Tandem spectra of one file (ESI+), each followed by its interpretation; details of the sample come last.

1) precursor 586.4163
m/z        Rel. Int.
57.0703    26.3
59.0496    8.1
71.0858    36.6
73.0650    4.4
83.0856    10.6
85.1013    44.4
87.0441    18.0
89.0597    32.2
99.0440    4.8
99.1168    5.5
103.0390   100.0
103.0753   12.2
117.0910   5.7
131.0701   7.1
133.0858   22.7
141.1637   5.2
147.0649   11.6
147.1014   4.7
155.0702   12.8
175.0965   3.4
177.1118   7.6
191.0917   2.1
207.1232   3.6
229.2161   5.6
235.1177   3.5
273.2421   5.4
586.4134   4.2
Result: [M+NH4]+ of C28H56O11; a weak lead is CCCCCCCCCCOCCOCCOCCOCCOCCOCCOCCOCCOCC(=O)O or something close to it. Likely class: Carboxylic acids and derivatives. Retention time: 6.0 min.
Structure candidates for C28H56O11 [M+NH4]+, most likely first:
- CCCCCCCCCCOCCOCCOCCOCCOCCOCCOCCOCCOCC(=O)O (0.70)
- none of these (0.30)
Fragment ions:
- m/z 57.0703 C4H9+
- m/z 59.0496 C3H7O+
- m/z 71.0858 C5H11+
- m/z 73.0650 C4H9O+
- m/z 83.0856 C6H11+
- m/z 85.1013 C6H13+
- m/z 87.0441 C4H7O2+
- m/z 89.0597 C4H9O2+
- m/z 99.0440 C5H7O2+
- m/z 99.1168 C7H15+
- m/z 103.0390 C4H7O3+
- m/z 103.0753 C5H11O2+
- m/z 117.0910 C6H13O2+
- m/z 131.0701 C6H11O3+
- m/z 133.0858 C6H13O3+
- m/z 141.1637 C10H21+
- m/z 147.0649 C6H11O4+
- m/z 147.1014 C7H15O3+
- m/z 155.0702 C8H11O3+
- m/z 177.1118 C8H17O4+
- m/z 229.2161 C14H29O2+
- m/z 273.2421 C16H33O3+
- m/z 586.4134 precursor

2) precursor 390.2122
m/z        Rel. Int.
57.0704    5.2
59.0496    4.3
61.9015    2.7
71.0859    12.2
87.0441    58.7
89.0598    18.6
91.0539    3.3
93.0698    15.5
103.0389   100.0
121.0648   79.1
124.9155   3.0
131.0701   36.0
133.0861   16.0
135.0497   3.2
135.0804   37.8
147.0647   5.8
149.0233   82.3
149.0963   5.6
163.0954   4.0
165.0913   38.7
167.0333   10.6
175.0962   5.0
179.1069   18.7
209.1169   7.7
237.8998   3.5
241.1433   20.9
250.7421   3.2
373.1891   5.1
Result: Likely formula C18H28O8 ([M+NH4]+, ion C18H32NO8+). Retention time: 4.0 min.
Structure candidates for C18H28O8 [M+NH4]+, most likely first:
- O=C(O)COCCOCCOCCOCCOCCOc1ccccc1 (0.48)
- none of these (0.52)
Fragment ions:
- m/z 57.0704 C4H9+
- m/z 59.0496 C3H7O+
- m/z 71.0859 C5H11+
- m/z 87.0441 C4H7O2+
- m/z 89.0598 C4H9O2+
- m/z 93.0698 C7H9+
- m/z 103.0389 C4H7O3+
- m/z 121.0648 C8H9O+
- m/z 131.0701 C6H11O3+
- m/z 133.0861 C6H13O3+
- m/z 135.0804 C9H11O+
- m/z 147.0647 C6H11O4+
- m/z 149.0233 C8H5O3+
- m/z 149.0963 C10H13O+
- m/z 165.0913 C10H13O2+
- m/z 167.0333 C8H7O4+
- m/z 175.0962 C8H15O4+
- m/z 179.1069 C11H15O2+
- m/z 209.1169 C12H17O3+
- m/z 241.1433 C13H21O4+

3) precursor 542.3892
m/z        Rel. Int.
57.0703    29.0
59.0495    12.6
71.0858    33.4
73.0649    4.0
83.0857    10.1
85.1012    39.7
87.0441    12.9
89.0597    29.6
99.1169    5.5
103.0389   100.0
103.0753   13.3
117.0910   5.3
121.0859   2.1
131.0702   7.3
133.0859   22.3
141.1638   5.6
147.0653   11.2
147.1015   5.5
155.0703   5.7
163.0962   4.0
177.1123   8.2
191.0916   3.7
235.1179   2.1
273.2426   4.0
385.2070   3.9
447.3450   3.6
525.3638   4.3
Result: [M+NH4]+ of C26H52O10; a weak lead is CCCCCCCCCCOCCOCCOCCOCCOCCOCCOCCOCC(=O)O or something close to it. Likely class: Carboxylic acids and derivatives. Retention time: 6.0 min.
Structure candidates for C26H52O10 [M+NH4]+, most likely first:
- CCCCCCCCCCOCCOCCOCCOCCOCCOCCOCCOCC(=O)O (0.69)
- none of these (0.31)
Fragment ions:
- m/z 57.0703 C4H9+
- m/z 59.0495 C3H7O+
- m/z 71.0858 C5H11+
- m/z 83.0857 C6H11+
- m/z 85.1012 C6H13+
- m/z 87.0441 C4H7O2+
- m/z 89.0597 C4H9O2+
- m/z 99.1169 C7H15+
- m/z 103.0389 C4H7O3+
- m/z 103.0753 C5H11O2+
- m/z 117.0910 C6H13O2+
- m/z 131.0702 C6H11O3+
- m/z 133.0859 C6H13O3+
- m/z 141.1638 C10H21+
- m/z 147.0653 C6H11O4+
- m/z 147.1015 C7H15O3+
- m/z 155.0703 C8H11O3+
- m/z 163.0962 C7H15O4+
- m/z 177.1123 C8H17O4+
- m/z 273.2426 C16H33O3+
- m/z 525.3638 C26H53O10+ (NH3 lost)

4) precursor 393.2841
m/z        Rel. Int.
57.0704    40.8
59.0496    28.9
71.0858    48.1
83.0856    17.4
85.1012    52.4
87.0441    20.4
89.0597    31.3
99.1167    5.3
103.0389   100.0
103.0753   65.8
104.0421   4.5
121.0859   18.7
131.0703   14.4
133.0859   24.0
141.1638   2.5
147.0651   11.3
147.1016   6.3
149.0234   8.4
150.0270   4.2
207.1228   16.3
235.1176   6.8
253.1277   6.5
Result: [M+H]+ of C20H40O7; a weak lead is 2-[2-[2-[2-(2-decoxyethoxy)ethoxy]ethoxy]ethoxy]acetic acid, CCCCCCCCCCOCCOCCOCCOCCOCC(=O)O or something close to it. Retention time: 6.0 min.
Structure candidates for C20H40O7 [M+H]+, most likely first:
- 2-[2-[2-[2-(2-decoxyethoxy)ethoxy]ethoxy]ethoxy]acetic acid, CCCCCCCCCCOCCOCCOCCOCCOCC(=O)O (0.67)
- none of these (0.33)
Fragment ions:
- m/z 57.0704 C4H9+
- m/z 59.0496 C3H7O+
- m/z 71.0858 C5H11+
- m/z 83.0856 C6H11+
- m/z 85.1012 C6H13+
- m/z 87.0441 C4H7O2+
- m/z 89.0597 C4H9O2+
- m/z 99.1167 C7H15+
- m/z 103.0389 C4H7O3+
- m/z 103.0753 C5H11O2+
- m/z 121.0859 C5H13O3+
- m/z 131.0703 C6H11O3+
- m/z 133.0859 C6H13O3+
- m/z 147.0651 C6H11O4+
- m/z 147.1016 C7H15O3+
- m/z 207.1228 C9H19O5+
- m/z 235.1176 C10H19O6+
- m/z 253.1277 C10H21O7+

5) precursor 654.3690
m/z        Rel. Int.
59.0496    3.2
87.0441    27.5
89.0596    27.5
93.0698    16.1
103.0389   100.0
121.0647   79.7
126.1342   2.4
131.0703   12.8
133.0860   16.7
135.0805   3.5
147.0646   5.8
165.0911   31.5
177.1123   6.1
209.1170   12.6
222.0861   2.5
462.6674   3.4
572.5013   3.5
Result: Tentatively O=C(O)COCCOCCOCCOCCOCCOCCOCCOCCOCCOCCOCCOc1ccccc1 (C30H52O14, [M+NH4]+). Likely class: Benzene and substituted derivatives. Retention time: 4.3 min.
Structure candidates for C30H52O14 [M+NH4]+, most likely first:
- O=C(O)COCCOCCOCCOCCOCCOCCOCCOCCOCCOCCOCCOc1ccccc1 (0.60)
- none of these (0.40)
Fragment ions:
- m/z 87.0441 C4H7O2+
- m/z 89.0596 C4H9O2+
- m/z 93.0698 C7H9+
- m/z 103.0389 C4H7O3+
- m/z 121.0647 C8H9O+
- m/z 131.0703 C6H11O3+
- m/z 133.0860 C6H13O3+
- m/z 147.0646 C6H11O4+
- m/z 165.0911 C10H13O2+
- m/z 177.1123 C8H17O4+
- m/z 209.1170 C12H17O3+

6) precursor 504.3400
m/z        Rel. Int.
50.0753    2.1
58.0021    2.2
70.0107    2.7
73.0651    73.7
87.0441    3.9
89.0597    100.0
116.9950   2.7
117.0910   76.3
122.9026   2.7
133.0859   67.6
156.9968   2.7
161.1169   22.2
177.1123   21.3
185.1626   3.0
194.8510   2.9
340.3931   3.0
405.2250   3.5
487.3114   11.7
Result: Tentatively CCOCCOCCOCCOCCOCCOCCOCCOCCOCCOCCO (C22H46O11, [M+NH4]+). Likely class: Organooxygen compounds. Retention time: 3.3 min.
Structure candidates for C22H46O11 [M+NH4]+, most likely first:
- CCOCCOCCOCCOCCOCCOCCOCCOCCOCCOCCO (0.62)
- none of these (0.38)
Fragment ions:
- m/z 73.0651 C4H9O+
- m/z 89.0597 C4H9O2+
- m/z 117.0910 C6H13O2+
- m/z 133.0859 C6H13O3+
- m/z 161.1169 C8H17O3+
- m/z 177.1123 C8H17O4+
- m/z 487.3114 C22H47O11+ (NH3 lost)

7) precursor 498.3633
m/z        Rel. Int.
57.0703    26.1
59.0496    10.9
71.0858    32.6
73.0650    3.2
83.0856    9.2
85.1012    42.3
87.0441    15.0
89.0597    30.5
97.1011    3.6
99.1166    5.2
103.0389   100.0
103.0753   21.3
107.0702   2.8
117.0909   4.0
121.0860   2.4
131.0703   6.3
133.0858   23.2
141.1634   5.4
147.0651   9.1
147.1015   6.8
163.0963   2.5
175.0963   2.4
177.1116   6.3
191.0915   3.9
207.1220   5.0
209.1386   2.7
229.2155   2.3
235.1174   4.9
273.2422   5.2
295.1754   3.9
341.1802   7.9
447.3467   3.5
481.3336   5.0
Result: Likely CCCCCCCCCCOCCOCCOCCOCCOCCOCCOCC(=O)O or a close isomer (C24H48O9, [M+NH4]+). Likely class: Carboxylic acids and derivatives. Retention time: 6.0 min.
Structure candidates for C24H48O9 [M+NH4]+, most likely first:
- CCCCCCCCCCOCCOCCOCCOCCOCCOCCOCC(=O)O (0.71)
- none of these (0.29)
Fragment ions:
- m/z 57.0703 C4H9+
- m/z 59.0496 C3H7O+
- m/z 71.0858 C5H11+
- m/z 83.0856 C6H11+
- m/z 85.1012 C6H13+
- m/z 87.0441 C4H7O2+
- m/z 89.0597 C4H9O2+
- m/z 99.1166 C7H15+
- m/z 103.0389 C4H7O3+
- m/z 103.0753 C5H11O2+
- m/z 117.0909 C6H13O2+
- m/z 131.0703 C6H11O3+
- m/z 133.0858 C6H13O3+
- m/z 141.1634 C10H21+
- m/z 147.0651 C6H11O4+
- m/z 147.1015 C7H15O3+
- m/z 177.1116 C8H17O4+
- m/z 207.1220 C9H19O5+
- m/z 235.1174 C10H19O6+
- m/z 273.2422 C16H33O3+
- m/z 341.1802 C14H29O9+

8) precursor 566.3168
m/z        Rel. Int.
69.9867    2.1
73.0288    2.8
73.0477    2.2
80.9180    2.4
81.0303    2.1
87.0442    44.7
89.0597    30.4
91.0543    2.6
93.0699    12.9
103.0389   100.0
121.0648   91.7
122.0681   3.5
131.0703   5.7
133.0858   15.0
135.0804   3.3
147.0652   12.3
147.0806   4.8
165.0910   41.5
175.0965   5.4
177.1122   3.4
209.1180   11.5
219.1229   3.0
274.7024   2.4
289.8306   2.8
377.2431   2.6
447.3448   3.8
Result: Tentatively O=C(O)COCCOCCOCCOCCOCCOCCOCCOCCOCCOc1ccccc1 (C26H44O12, [M+NH4]+). Retention time: 4.2 min.
Structure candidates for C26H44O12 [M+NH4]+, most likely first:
- O=C(O)COCCOCCOCCOCCOCCOCCOCCOCCOCCOc1ccccc1 (0.55)
- none of these (0.45)
Fragment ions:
- m/z 87.0442 C4H7O2+
- m/z 89.0597 C4H9O2+
- m/z 93.0699 C7H9+
- m/z 103.0389 C4H7O3+
- m/z 121.0648 C8H9O+
- m/z 131.0703 C6H11O3+
- m/z 133.0858 C6H13O3+
- m/z 147.0652 C6H11O4+
- m/z 147.0806 C10H11O+
- m/z 165.0910 C10H13O2+
- m/z 175.0965 C8H15O4+
- m/z 209.1180 C12H17O3+

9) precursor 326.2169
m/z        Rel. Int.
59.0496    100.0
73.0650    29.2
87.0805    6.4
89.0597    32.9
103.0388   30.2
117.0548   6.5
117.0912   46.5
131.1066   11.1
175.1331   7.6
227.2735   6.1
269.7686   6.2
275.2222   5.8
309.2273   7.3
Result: Tentative composition C14H32NO7+. The call may need more than this one scan. Retention time: 3.3 min.
Fragment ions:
- m/z 59.0496 C3H7O+
- m/z 73.0650 C4H9O+
- m/z 87.0805 C5H11O+
- m/z 89.0597 C4H9O2+
- m/z 103.0388 C4H7O3+
- m/z 117.0548 C5H9O3+
- m/z 117.0912 C6H13O2+
- m/z 131.1066 C7H15O2+
- m/z 175.1331 C9H19O3+

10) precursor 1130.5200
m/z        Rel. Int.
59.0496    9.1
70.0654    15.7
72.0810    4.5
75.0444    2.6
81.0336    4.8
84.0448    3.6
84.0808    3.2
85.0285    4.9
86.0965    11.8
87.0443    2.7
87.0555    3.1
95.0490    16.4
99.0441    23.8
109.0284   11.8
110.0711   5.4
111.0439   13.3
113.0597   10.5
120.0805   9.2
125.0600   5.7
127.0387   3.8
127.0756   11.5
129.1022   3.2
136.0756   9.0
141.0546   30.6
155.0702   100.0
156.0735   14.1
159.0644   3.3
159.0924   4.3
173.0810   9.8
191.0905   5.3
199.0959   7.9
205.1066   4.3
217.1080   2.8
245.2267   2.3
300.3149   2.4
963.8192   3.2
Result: Fragments with one fitting formula: 155.0702 C8H11O3+, 141.0546 C7H9O3+, 136.0756 C8H10NO+, 127.0756 C7H11O2+, 125.0600 C7H9O2+, 120.0805 C8H10N+, 113.0597 C6H9O2+, 111.0439 C6H7O2+, 110.0711 C5H8N3+, 109.0284 C6H5O2+, 99.0441 C5H7O2+, 86.0965 C5H12N+, 70.0654 C4H8N+, 59.0496 C3H7O+. Commonly read as 70.0654 (proline immonium), though other structures fit. Retention time: 5.2 min.

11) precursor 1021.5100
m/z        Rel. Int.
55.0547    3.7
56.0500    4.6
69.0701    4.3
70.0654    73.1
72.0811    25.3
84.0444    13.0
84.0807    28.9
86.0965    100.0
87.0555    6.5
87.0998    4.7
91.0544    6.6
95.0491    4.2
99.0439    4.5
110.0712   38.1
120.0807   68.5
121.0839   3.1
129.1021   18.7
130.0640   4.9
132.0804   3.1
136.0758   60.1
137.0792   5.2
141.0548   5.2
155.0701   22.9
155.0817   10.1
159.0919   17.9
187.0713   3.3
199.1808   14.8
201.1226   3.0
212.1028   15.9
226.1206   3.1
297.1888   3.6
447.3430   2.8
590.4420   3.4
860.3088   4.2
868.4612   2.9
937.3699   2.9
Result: Fragments with one fitting formula: 159.0919 C10H11N2+, 155.0817 C7H11N2O2+, 141.0548 C7H9O3+, 136.0758 C8H10NO+, 129.1021 C6H13N2O+, 120.0807 C8H10N+, 110.0712 C5H8N3+, 91.0544 C7H7+, 87.0555 C3H7N2O+, 86.0965 C5H12N+, 84.0807 C5H10N+, 84.0444 C4H6NO+, 72.0811 C4H10N+, 70.0654 C4H8N+. Commonly read as 159.0919 (tryptophan immonium), 136.0758 (tyrosine immonium), 120.0807 (phenylalanine immonium), though other structures fit. Retention time: 5.3 min.

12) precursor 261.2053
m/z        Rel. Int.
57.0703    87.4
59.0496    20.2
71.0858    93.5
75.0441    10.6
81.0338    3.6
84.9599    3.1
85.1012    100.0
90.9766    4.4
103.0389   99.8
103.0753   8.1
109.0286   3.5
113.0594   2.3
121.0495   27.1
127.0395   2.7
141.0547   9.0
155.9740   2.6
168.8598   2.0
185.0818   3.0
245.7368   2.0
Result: Tentative composition C14H29O4+. Retention time: 6.0 min.
Fragment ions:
- m/z 57.0703 C4H9+
- m/z 59.0496 C3H7O+
- m/z 71.0858 C5H11+
- m/z 75.0441 C3H7O2+
- m/z 85.1012 C6H13+
- m/z 103.0389 C4H7O3+
- m/z 103.0753 C5H11O2+
- m/z 121.0495 C4H9O4+

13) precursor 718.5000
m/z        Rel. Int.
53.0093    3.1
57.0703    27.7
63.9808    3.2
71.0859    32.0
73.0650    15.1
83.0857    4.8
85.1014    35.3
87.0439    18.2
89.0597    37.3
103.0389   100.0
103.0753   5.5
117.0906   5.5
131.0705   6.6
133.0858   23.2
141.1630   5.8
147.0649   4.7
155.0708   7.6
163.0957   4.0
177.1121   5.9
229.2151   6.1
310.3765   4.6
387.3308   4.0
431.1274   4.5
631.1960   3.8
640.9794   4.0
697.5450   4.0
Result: Tentative formulas, best first: C38H73NO9P+ 0.57; C40H68N3O8+ 0.13. The first would be C38H72NO9P as [M+H]+. If C38H73NO9P+: assigned ions: 229.2151 C14H29O2+, 163.0957 C7H15O4+, 155.0708 C8H11O3+, 147.0649 C6H11O4+, 141.1630 C10H21+, 131.0705 C6H11O3+, 117.0906 C6H13O2+, 103.0753 C5H11O2+, 103.0389 C4H7O3+, 87.0439 C4H7O2+, 85.1014 C6H13+, 83.0857 C6H11+, 73.0650 C4H9O+, 71.0859 C5H11+, 57.0703 C4H9+. Retention time: 6.0 min.

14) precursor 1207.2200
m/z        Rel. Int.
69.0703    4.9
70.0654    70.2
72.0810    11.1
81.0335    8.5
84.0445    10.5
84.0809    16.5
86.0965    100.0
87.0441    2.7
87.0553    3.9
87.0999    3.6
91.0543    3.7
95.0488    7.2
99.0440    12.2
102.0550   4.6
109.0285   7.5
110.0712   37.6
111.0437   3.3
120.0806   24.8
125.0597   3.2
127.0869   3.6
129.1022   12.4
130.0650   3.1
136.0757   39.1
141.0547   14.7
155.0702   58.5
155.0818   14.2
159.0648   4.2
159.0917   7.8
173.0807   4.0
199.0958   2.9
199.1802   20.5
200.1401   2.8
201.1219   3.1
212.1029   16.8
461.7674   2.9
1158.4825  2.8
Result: Fragments with one fitting formula: 159.0917 C10H11N2+, 155.0818 C7H11N2O2+, 155.0702 C8H11O3+, 141.0547 C7H9O3+, 136.0757 C8H10NO+, 129.1022 C6H13N2O+, 120.0806 C8H10N+, 110.0712 C5H8N3+, 109.0285 C6H5O2+, 99.0440 C5H7O2+, 86.0965 C5H12N+, 84.0809 C5H10N+, 84.0445 C4H6NO+, 81.0335 C5H5O+, 72.0810 C4H10N+, 70.0654 C4H8N+. Commonly read as 136.0757 (tyrosine immonium), 120.0806 (phenylalanine immonium), 110.0712 (histidine immonium), though other structures fit. Retention time: 4.8 min.

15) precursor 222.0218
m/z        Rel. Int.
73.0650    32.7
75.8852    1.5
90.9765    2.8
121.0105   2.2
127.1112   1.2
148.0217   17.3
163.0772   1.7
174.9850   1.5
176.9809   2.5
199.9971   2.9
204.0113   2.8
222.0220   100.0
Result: Losses from the precursor: C2H2O3 to 148.0217. Retention time: 3.5 min.

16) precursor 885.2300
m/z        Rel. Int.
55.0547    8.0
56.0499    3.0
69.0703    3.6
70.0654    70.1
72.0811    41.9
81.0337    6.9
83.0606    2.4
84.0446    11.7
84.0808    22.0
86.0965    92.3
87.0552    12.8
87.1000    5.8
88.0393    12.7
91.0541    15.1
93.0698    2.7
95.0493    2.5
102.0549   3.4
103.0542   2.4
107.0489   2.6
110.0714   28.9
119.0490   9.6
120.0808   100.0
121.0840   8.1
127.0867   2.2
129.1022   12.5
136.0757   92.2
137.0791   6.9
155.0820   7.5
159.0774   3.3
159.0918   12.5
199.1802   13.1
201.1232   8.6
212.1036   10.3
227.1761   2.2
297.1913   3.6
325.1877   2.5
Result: Fragments with one fitting formula: 159.0918 C10H11N2+, 136.0757 C8H10NO+, 129.1022 C6H13N2O+, 120.0808 C8H10N+, 110.0714 C5H8N3+, 91.0541 C7H7+, 88.0393 C3H6NO2+, 87.0552 C3H7N2O+, 86.0965 C5H12N+, 84.0808 C5H10N+, 84.0446 C4H6NO+, 81.0337 C5H5O+, 72.0811 C4H10N+, 70.0654 C4H8N+, 55.0547 C4H7+. Commonly read as 136.0757 (tyrosine immonium), 120.0808 (phenylalanine immonium), 110.0714 (histidine immonium), though other structures fit. Retention time: 4.6 min.

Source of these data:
Species: Homo sapiens
Mass spectrometer: Q Exactive
Preparation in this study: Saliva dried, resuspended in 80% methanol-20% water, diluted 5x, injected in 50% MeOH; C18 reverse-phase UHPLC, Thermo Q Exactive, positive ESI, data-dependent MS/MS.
Material: saliva
Time: 16:00 h
Extract: 80% methanol
Study: SEED - Saliva Dataset
